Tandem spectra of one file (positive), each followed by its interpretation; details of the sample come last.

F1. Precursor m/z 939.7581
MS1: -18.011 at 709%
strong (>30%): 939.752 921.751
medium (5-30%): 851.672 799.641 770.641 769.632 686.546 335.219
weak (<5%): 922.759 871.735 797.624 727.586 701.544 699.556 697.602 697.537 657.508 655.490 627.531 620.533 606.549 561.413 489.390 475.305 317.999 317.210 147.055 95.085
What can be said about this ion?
Small ions: 95.085 C7H11+. tR 11.0 min. Collision energy 35.

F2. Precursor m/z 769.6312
strong (>30%): 769.631 [C47H86NaO6+ (precursor)]
medium (5-30%): 133.086 89.060
weak (<5%): 547.473 [C35H63O4+] 533.201 521.457 [C33H61O4+] 515.406 [C31H56NaO4+] 507.563 493.425 [C31H57O4+] 487.375 465.395 [C29H53O4+] 440.317 429.261 [C24H38NaO5+] 392.670 341.342 [C22H45O2+] 222.891 221.138 199.124 188.228 177.112 161.814 131.070 [C6H11O3+] 121.101 [C9H13+] 117.091 [C6H13O2+] 109.101 [C8H13+] 95.085 [C7H11+] 87.044 [C4H7O2+] 85.101 [C6H13+]
Annotation?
Tentative composition C47H86NaO6+. The spectrum may be mixed. tR 11.0 min. Collision energy 35.

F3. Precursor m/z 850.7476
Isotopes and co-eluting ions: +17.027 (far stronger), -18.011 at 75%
strong (>30%): 815.746 591.497 [C37H67O5+] 577.483 [C36H65O5+] 549.490 537.487 [C34H65O4+] 95.085 [C7H11+]
medium (5-30%): 774.969 660.543 587.541 [C39H71O3+] 563.542 561.526 551.502 [C35H67O4+] 547.471 [C35H63O4+] 523.470 [C33H63O4+] 499.441 489.875 488.208 423.441 419.255 356.706 309.793 261.220 [C18H29O+] 259.015 228.801 199.859 135.117 [C10H15+] 133.085 109.101 [C8H13+]
Identity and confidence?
Tentative composition C52H100NO7+. tR 11.0 min. Collision energy 35.

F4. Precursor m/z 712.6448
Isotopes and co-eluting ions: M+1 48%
strong (>30%): 496.449 495.445 468.417 440.385 439.382
medium (5-30%): 552.511 551.509 524.480 467.414 123.117 [C9H15+] 109.102 [C8H13+] 95.086 [C7H11+] 85.102 [C6H13+] 83.086 [C6H11+] 81.070 [C6H9+]
weak (<5%): 523.475 440.332 412.352 239.238 184.179 183.176 124.121 110.105 97.102 [C7H13+] 96.089 89.060 86.105 82.074
Best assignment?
Likely formula C43H82O6 ([M+NH4]+, ion C43H86NO6+). Class: Glycerolipids. A better scan would help confirm this. tR 11.0 min. Collision energy 35.

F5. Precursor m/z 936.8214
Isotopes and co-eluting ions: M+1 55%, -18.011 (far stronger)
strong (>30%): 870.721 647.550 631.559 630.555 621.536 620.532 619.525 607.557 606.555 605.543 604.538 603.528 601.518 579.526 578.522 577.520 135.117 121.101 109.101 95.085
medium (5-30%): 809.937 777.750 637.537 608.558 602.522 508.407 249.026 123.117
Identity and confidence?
Tentative composition C57H110NO8+. A better scan would help confirm this. tR 11.0 min. Collision energy 35.

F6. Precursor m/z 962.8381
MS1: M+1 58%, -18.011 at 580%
strong (>30%): 911.806 645.545 [C41H73O5+] 629.550 [C41H73O4+] 615.497 605.550 [C39H73O4+] 603.535 [C39H71O4+]
medium (5-30%): 927.795 [C59H107O7+ (H2O + NH3 lost)] 671.562 633.579 [C41H77O4+] 631.565 [C41H75O4+] 629.479 617.513 [C39H69O5+] 603.462 601.519 [C39H69O4+] 577.518 [C37H69O4+] 521.419 339.289 [C21H39O3+] 291.195 [C18H27O3+] 277.216 [C18H29O2+] 265.252 [C18H33O+] 161.132 [C12H17+] 149.132 [C11H17+] 135.117 [C10H15+] 123.117 [C9H15+] 121.101 [C9H13+] 109.101 [C8H13+] 107.085 [C8H11+] 97.101 [C7H13+]
What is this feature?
Tentative composition C59H112NO8+. tR 11.0 min. Collision energy 35.

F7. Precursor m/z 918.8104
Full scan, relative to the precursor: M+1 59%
strong (>30%): 883.775 [C57H103O6+ (H2O + NH3 lost)] 619.521 603.535 [C39H71O4+] 601.519 [C39H69O4+]
medium (5-30%): 865.765 [C57H101O5+ (2 H2O + NH3 lost)] 618.517 617.513 [C39H69O5+] 605.546 604.539 599.503 591.498 [C37H67O5+] 577.519 [C37H69O4+] 527.483 [C36H63O2+] 339.290 [C21H39O3+] 265.252 [C18H33O+] 263.237 [C18H31O+] 261.221 [C18H29O+] 243.210 [C18H27+] 163.148 [C12H19+] 149.132 [C11H17+] 135.117 [C10H15+] 121.101 [C9H13+] 109.101 [C8H13+] 107.085 [C8H11+] 97.101 [C7H13+] 95.085 [C7H11+] 93.070 [C7H9+]
weak (<5%): 279.232
Best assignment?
Likely formula C57H104O7 ([M+NH4]+, ion C57H108NO7+). Class: Glycerolipids. tR 11.0 min. Collision energy 35.

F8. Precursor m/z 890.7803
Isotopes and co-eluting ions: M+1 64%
strong (>30%): 617.514 [C39H69O5+] 591.498 [C37H67O5+] 577.519 [C37H69O4+] 575.503 [C37H67O4+]
medium (5-30%): 619.529 [C39H71O5+] 603.534 [C39H71O4+] 601.519 [C39H69O4+] 589.482 [C37H65O5+] 573.488 [C37H65O4+] 493.389 [C30H53O5+] 477.395 [C30H53O4+] 339.289 [C21H39O3+] 279.232 [C18H31O2+] 265.252 [C18H33O+] 251.237 [C17H31O+] 183.138 [C11H19O2+] 153.127 [C10H17O+] 149.132 [C11H17+] 135.117 [C10H15+] 121.101 [C9H13+] 109.101 [C8H13+] 107.085 [C8H11+] 97.101 [C7H13+] 95.085 [C7H11+] 93.070 [C7H9+]
weak (<5%): 261.221 137.132 123.117 [C9H15+]
Annotation?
Tentative composition C55H104NO7+. tR 11.0 min. Collision energy 35.

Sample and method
Species: Homo sapiens
Mass spectrometer: Obitrap ID-X Tribrid
Study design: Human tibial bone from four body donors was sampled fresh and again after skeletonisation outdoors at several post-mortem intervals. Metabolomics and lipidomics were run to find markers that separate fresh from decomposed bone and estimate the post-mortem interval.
This injection: decomposition stage: Fresh; time: 2-10 days (fresh, pre-placement); material: tibial bone; clinical group: deceased body donor; method: reversed-phase C18, positive ESI, lipidomics
Dataset: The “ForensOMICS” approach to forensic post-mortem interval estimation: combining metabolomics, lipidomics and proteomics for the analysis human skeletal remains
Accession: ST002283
